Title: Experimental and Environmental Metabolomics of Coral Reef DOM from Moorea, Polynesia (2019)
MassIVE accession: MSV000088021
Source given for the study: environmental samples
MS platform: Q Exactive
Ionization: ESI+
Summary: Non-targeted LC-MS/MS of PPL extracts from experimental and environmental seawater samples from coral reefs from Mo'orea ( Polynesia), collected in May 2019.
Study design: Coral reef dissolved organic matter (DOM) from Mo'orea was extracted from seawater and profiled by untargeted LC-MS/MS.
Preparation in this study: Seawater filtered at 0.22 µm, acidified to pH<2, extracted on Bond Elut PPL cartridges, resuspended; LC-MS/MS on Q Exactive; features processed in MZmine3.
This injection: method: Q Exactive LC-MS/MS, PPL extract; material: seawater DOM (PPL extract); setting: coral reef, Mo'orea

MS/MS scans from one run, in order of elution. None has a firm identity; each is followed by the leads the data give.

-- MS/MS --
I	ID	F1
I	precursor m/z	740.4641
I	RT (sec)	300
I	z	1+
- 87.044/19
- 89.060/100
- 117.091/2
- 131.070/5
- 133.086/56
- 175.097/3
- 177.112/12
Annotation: [M+NH4]+ of C32H66O17, probably HO-PEG16-OH, OCCOCCOCCOCCOCCOCCOCCOCCOCCOCCOCCOCCOCCOCCOCCOCCO. Class: Organooxygen compounds.
Possible structures for C32H66O17 [M+NH4]+ (probability): HO-PEG16-OH, OCCOCCOCCOCCOCCOCCOCCOCCOCCOCCOCCOCCOCCOCCOCCOCCO (0.84) | other (0.16)
Peak assignments: 87.044 = C4H7O2+ | 89.060 = C4H9O2+ (*CCOCCO) | 131.070 = C6H11O3+ | 177.112 = C8H17O4+ (*CCOCCOCCOCCO)

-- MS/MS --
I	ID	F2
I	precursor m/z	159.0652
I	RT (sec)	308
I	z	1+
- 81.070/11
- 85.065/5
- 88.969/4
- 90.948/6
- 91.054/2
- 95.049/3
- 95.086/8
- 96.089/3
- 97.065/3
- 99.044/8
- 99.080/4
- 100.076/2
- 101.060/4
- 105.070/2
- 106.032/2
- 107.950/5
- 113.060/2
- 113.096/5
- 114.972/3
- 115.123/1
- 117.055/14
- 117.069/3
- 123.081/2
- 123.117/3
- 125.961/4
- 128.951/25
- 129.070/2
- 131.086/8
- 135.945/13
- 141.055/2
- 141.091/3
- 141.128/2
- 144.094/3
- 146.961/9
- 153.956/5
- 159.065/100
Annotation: Best ion formula, uncertain: C7H11O4+. May be an in-source fragment.

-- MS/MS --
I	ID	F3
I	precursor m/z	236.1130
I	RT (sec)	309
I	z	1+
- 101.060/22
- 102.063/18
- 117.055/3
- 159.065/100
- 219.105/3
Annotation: [M+NH4]+ of C9H14O6, probably triacetin, CC(=O)OCC(COC(C)=O)OC(C)=O.
Possible structures for C9H14O6 [M+NH4]+ (probability): triacetin, CC(=O)OCC(COC(C)=O)OC(C)=O (0.73) | 1,1-diacetyloxypropan-2-yl acetate, CC(=O)OC(C)C(OC(C)=O)OC(C)=O (0.06) | other (0.21)
Peak assignments: 101.060 = C5H9O2+ | 159.065 = C7H11O4+ (loss of C2H7NO2)

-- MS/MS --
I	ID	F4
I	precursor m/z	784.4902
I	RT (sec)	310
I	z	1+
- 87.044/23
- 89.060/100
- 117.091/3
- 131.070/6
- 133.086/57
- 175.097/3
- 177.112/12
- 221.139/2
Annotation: [M+NH4]+ of C34H70O18, probably HO-PEG17-OH, OCCOCCOCCOCCOCCOCCOCCOCCOCCOCCOCCOCCOCCOCCOCCOCCOCCO.
Possible structures for C34H70O18 [M+NH4]+ (probability): HO-PEG17-OH, OCCOCCOCCOCCOCCOCCOCCOCCOCCOCCOCCOCCOCCOCCOCCOCCOCCO (0.87) | other (0.13)
Peak assignments: 87.044 = C4H7O2+ | 89.060 = C4H9O2+ (*CCOCCO) | 131.070 = C6H11O3+ | 177.112 = C8H17O4+ (*CCOCCOCCOCCO)

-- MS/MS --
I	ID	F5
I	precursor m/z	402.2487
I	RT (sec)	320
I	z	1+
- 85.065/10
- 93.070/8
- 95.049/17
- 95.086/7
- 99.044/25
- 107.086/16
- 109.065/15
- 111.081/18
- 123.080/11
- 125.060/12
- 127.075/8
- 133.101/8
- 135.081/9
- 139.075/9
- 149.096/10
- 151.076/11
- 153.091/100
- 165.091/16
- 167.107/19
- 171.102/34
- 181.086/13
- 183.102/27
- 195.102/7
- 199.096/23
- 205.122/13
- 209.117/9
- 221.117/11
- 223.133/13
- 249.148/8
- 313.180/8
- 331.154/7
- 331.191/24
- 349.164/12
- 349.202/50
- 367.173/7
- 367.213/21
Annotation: Ion C20H36NO7+, likely [M+NH4]+ of C20H32O7; structure open.
Peak assignments: 85.065 = C5H9O+ | 93.070 = C7H9+ | 95.049 = C6H7O+ | 95.086 = C7H11+ | 99.044 = C5H7O2+ | 107.086 = C8H11+ | 109.065 = C7H9O+ | 111.081 = C7H11O+ | 125.060 = C7H9O2+ | 127.075 = C7H11O2+ | 135.081 = C9H11O+ | 139.075 = C8H11O2+ | 149.096 = C10H13O+ | 151.076 = C9H11O2+ | 153.091 = C9H13O2+ | 165.091 = C10H13O2+ | 167.107 = C10H15O2+ | 171.102 = C9H15O3+ | 181.086 = C10H13O3+ | 183.102 = C10H15O3+ | 195.102 = C11H15O3+ | 199.096 = C10H15O4+ | 205.122 = C13H17O2+ | 209.117 = C12H17O3+ | 221.117 = C13H17O3+ | 223.133 = C13H19O3+ | 313.180 = C20H25O3+ (loss of H11NO4) | 331.191 = C20H27O4+ (loss of H9NO3) | 349.202 = C20H29O5+ (loss of 2 H2O + NH3) | 367.213 = C20H31O6+ (loss of H2O + NH3)

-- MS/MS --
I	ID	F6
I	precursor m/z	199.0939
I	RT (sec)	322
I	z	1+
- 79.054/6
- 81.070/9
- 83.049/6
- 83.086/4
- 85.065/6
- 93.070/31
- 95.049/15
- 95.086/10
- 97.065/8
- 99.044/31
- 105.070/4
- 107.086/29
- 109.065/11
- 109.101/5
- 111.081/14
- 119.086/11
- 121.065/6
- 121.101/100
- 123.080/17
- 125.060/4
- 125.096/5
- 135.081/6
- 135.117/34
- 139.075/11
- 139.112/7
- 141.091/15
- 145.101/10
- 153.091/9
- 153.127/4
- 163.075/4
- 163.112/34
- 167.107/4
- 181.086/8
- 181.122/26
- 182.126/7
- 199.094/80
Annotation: Best ion formula, uncertain: C8H16NaO4+.

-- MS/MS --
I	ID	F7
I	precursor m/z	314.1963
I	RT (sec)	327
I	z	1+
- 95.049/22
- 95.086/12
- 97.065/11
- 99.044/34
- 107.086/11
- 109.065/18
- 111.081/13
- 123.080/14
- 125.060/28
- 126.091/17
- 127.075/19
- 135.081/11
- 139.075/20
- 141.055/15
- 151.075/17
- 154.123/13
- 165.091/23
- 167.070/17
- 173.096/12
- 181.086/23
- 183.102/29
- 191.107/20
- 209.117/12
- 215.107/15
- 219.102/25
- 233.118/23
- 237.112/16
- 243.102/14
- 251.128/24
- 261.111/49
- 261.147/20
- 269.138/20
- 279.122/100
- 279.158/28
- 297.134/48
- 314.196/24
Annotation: Ion C16H28NO5+, likely [M+NH4]+ of C16H24O5; structure open.
Peak assignments: 95.049 = C6H7O+ | 95.086 = C7H11+ | 97.065 = C6H9O+ | 99.044 = C5H7O2+ | 107.086 = C8H11+ | 109.065 = C7H9O+ | 111.081 = C7H11O+ | 125.060 = C7H9O2+ | 127.075 = C7H11O2+ | 135.081 = C9H11O+ | 139.075 = C8H11O2+ | 141.055 = C7H9O3+ | 151.075 = C9H11O2+ | 154.123 = C9H16NO+ | 165.091 = C10H13O2+ | 167.070 = C9H11O3+ | 181.086 = C10H13O3+ | 183.102 = C10H15O3+ | 209.117 = C12H17O3+ | 215.107 = C14H15O2+ (loss of C2H13NO3) | 219.102 = C13H15O3+ (loss of C3H13NO2) | 233.118 = C14H17O3+ (loss of C2H11NO2) | 237.112 = C13H17O4+ (loss of C3H11NO) | 251.128 = C14H19O4+ (loss of C2H9NO) | 269.138 = C14H21O5+ (loss of C2H7N) | 314.196 = C16H28NO5+ precursor

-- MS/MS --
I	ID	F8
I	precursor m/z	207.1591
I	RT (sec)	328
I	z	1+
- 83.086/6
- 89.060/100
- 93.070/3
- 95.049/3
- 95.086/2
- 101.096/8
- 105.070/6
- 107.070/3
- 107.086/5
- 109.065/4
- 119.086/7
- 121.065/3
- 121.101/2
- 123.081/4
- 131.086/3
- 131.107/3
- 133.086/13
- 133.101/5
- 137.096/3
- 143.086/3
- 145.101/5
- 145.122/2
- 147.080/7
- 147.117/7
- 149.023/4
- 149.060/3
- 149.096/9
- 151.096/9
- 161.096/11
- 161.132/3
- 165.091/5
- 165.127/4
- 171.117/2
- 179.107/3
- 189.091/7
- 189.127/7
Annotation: Tentatively Triethylene glycol monobutyl ether, CCCCOCCOCCOCCO or a related isomer (C10H22O4, [M+H]+).
Peak assignments: 83.086 = C6H11+ | 89.060 = C4H9O2+ | 101.096 = C6H13O+ | 105.070 = C8H9+ | 107.086 = C8H11+ | 119.086 = C9H11+ (loss of CH12O4) | 151.096 = C6H15O4+ (loss of C4H8)

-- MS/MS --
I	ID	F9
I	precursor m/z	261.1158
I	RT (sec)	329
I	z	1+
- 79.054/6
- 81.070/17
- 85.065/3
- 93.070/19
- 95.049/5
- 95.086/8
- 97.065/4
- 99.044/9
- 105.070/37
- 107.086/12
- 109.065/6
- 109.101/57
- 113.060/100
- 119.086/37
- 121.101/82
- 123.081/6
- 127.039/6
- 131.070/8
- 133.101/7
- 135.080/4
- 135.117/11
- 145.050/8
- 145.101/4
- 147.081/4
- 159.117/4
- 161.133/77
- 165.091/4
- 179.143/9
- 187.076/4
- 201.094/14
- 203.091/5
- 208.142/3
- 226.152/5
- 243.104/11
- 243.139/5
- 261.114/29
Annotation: Ion C12H21O4S+, likely [M+H]+ of C12H20O4S; structure open.
Peak assignments: 79.054 = C6H7+ | 81.070 = C6H9+ | 93.070 = C7H9+ | 95.049 = C6H7O+ | 95.086 = C7H11+ | 97.065 = C6H9O+ | 99.044 = C5H7O2+ | 105.070 = C8H9+ | 107.086 = C8H11+ | 109.065 = C7H9O+ | 109.101 = C8H13+ | 113.060 = C6H9O2+ | 119.086 = C9H11+ | 127.039 = C6H7O3+ | 131.070 = C6H11O3+ | 135.117 = C10H15+ | 145.050 = C6H9O4+ | 159.117 = C12H15+ | 161.133 = C12H17+ (loss of H4O4S) | 179.143 = C12H19O+ (loss of H2O3S) | 201.094 = C10H17O2S+ (loss of C2H4O2) | 243.104 = C12H19O3S+ (loss of H2O) | 261.114 = C12H21O4S+ precursor

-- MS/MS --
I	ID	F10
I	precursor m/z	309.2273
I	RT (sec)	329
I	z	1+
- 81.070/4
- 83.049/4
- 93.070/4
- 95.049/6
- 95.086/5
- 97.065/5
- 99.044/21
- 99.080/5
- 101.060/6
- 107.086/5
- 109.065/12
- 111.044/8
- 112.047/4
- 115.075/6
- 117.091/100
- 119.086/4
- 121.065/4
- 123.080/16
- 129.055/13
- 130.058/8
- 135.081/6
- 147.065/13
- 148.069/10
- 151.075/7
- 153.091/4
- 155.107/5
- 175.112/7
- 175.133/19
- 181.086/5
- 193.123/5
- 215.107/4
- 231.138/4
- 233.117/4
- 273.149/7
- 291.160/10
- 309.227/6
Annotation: Ion C15H33O6+, likely [M+H]+ of C15H32O6; structure open.
Possible structures for C15H32O6 [M+H]+ (probability): PPG (5), CC(O)COC(C)COC(C)COC(C)COC(C)CO (0.18) | CC(O)COC(C)COCC(C)OCC(C)OCC(C)O (0.05) | CC(O)COCC(C)OC(C)COCC(C)OC(C)CO (0.04) | other (0.73)
Peak assignments: 81.070 = C6H9+ | 93.070 = C7H9+ | 95.049 = C6H7O+ | 95.086 = C7H11+ | 97.065 = C6H9O+ | 99.044 = C5H7O2+ | 99.080 = C6H11O+ | 101.060 = C5H9O2+ | 107.086 = C8H11+ | 109.065 = C7H9O+ | 111.044 = C6H7O2+ | 115.075 = C6H11O2+ | 117.091 = C6H13O2+ | 121.065 = C8H9O+ | 129.055 = C6H9O3+ | 135.081 = C9H11O+ | 147.065 = C6H11O4+ | 151.075 = C9H11O2+ | 155.107 = C9H15O2+ | 175.133 = C9H19O3+ | 193.123 = C12H17O2+ | 309.227 = C15H33O6+ precursor

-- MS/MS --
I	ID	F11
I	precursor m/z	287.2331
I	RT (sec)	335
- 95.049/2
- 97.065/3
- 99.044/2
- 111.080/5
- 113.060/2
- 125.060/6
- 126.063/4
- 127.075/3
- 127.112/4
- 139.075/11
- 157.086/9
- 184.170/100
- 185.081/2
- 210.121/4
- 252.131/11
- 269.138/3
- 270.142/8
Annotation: Ion C15H31N2O3+, likely [M+H]+ of C15H30N2O3; structure open. This scan alone may not settle the call.
Possible structures for C15H30N2O3 [M+H]+ (probability): carboxymethyl-dimethyl-[3-(octanoylamino)propyl]azanium, CCCCCCCC(=O)NCCC[N+](C)(C)CC(=O)[O-] (0.24) | other (0.76)
Peak assignments: 111.080 = C7H11O+ | 125.060 = C7H9O2+ | 127.112 = C8H15O+ | 139.075 = C8H11O2+ | 157.086 = C8H13O3+ | 184.170 = C11H22NO+

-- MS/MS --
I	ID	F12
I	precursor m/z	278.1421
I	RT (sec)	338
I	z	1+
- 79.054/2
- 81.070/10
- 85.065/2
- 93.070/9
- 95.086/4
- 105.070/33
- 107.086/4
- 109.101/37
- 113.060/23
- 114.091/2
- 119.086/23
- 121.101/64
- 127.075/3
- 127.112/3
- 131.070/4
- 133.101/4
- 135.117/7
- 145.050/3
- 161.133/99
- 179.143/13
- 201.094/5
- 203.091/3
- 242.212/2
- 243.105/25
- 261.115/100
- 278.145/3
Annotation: Ion C12H24NO4S+, likely [M+NH4]+ of C12H20O4S; structure open.
Peak assignments: 81.070 = C6H9+ | 93.070 = C7H9+ | 105.070 = C8H9+ | 107.086 = C8H11+ | 109.101 = C8H13+ | 113.060 = C6H9O2+ | 119.086 = C9H11+ | 131.070 = C6H11O3+ | 135.117 = C10H15+ | 179.143 = C12H19O+ (loss of H5NO3S) | 201.094 = C10H17O2S+ (loss of C2H7NO2) | 243.105 = C12H19O3S+ (loss of H2O + NH3) | 261.115 = C12H21O4S+ (loss of NH3) | 278.145 = C12H24NO4S+ precursor

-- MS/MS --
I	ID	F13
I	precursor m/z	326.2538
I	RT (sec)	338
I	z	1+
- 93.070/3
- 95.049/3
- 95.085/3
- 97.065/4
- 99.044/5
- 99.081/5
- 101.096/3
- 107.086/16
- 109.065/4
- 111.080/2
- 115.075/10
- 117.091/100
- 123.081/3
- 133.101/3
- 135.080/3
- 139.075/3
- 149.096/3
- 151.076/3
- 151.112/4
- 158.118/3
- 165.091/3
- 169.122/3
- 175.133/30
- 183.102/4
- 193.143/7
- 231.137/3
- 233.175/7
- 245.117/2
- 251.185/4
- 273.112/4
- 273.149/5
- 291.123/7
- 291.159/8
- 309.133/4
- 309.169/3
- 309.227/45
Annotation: Tentatively PPG (5), CC(O)COC(C)COC(C)COC(C)COC(C)CO or a related isomer (C15H32O6, [M+NH4]+).
Possible structures for C15H32O6 [M+NH4]+ (probability): PPG (5), CC(O)COC(C)COC(C)COC(C)COC(C)CO (0.32) | OCCCOCCCOCCCOCCCOCCCO (0.22) | CC(O)COCC(C)OCC(C)OCC(C)OCC(C)O (in silico) (0.06) | CC(O)COC(C)COCC(C)OCC(C)OCC(C)O (0.04) | CC(O)COCC(C)OC(C)COCC(C)OC(C)CO (0.03) | other (0.33)
Peak assignments: 97.065 = C6H9O+ | 99.044 = C5H7O2+ | 99.081 = C6H11O+ | 107.086 = C8H11+ | 109.065 = C7H9O+ | 115.075 = C6H11O2+ | 117.091 = C6H13O2+ | 151.112 = C10H15O+ | 175.133 = C9H19O3+ | 193.143 = C9H21O4+ | 233.175 = C12H25O4+ (loss of C3H11NO2) | 309.227 = C15H33O6+ (loss of NH3)

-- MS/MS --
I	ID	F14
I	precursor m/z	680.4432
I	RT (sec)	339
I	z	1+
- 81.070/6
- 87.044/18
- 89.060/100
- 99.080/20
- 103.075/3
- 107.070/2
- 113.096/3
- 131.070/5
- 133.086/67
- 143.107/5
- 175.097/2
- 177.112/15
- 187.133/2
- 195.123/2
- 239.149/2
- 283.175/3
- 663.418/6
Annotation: Ion C30H66NO15+, likely [M+NH4]+ of C30H62O15; structure open. Class: Organooxygen compounds.
Possible structures for C30H62O15 [M+NH4]+ (probability): CCOCCOCCOCCOCCOCCOCCOCCOCCOCCOCCOCCOCCOCCOCCO (0.43) | OCCOCCOCCOCCOCCOCCOCCCCOCCOCCOCCOCCOCCOCCOCCO (0.17) | other (0.40)
Peak assignments: 81.070 = C6H9+ | 87.044 = C4H7O2+ | 89.060 = C4H9O2+ | 99.080 = C6H11O+ | 131.070 = C6H11O3+ | 143.107 = C8H15O2+ | 177.112 = C8H17O4+ | 663.418 = C30H63O15+ (loss of NH3)

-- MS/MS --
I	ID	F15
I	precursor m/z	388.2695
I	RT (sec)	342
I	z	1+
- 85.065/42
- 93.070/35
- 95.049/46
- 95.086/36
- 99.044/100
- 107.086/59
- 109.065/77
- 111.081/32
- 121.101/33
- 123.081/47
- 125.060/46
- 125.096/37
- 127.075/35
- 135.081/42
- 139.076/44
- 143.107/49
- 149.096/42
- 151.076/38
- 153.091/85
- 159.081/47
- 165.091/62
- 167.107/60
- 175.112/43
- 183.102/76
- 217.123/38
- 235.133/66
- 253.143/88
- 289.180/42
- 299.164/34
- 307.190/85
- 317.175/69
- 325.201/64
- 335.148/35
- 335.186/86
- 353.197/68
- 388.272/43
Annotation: Best ion formula, uncertain: C20H38NO6+.
Peak assignments: 85.065 = C5H9O+ | 93.070 = C7H9+ | 95.049 = C6H7O+ | 95.086 = C7H11+ | 99.044 = C5H7O2+ | 107.086 = C8H11+ | 109.065 = C7H9O+ | 111.081 = C7H11O+ | 125.060 = C7H9O2+ | 125.096 = C8H13O+ | 127.075 = C7H11O2+ | 135.081 = C9H11O+ | 139.076 = C8H11O2+ | 143.107 = C8H15O2+ | 149.096 = C10H13O+ | 151.076 = C9H11O2+ | 153.091 = C9H13O2+ | 159.081 = C11H11O+ | 165.091 = C10H13O2+ | 167.107 = C10H15O2+ | 175.112 = C12H15O+ | 183.102 = C10H15O3+ | 289.180 = C18H25O3+ (loss of C2H13NO3) | 307.190 = C18H27O4+ (loss of C2H11NO2) | 325.201 = C18H29O5+ (loss of C2H9NO) | 388.272 = C20H38NO6+ precursor

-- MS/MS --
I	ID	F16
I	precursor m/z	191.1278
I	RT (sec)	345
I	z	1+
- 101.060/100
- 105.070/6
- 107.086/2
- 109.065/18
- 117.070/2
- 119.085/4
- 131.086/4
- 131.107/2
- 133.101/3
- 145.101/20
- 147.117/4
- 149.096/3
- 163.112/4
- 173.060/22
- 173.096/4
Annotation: Ion C9H19O4+, likely [M+H]+ of C9H18O4; structure open.
Possible structures for C9H18O4 [M+H]+ (probability): 1-(1-methoxypropan-2-yloxy)propan-2-yl acetate, COCC(C)OCC(C)OC(C)=O (0.11) | other (0.89)
Peak assignments: 101.060 = C5H9O2+ (loss of C4H10O2) | 105.070 = C8H9+ (loss of CH10O4) | 109.065 = C7H9O+ (loss of C2H10O3)
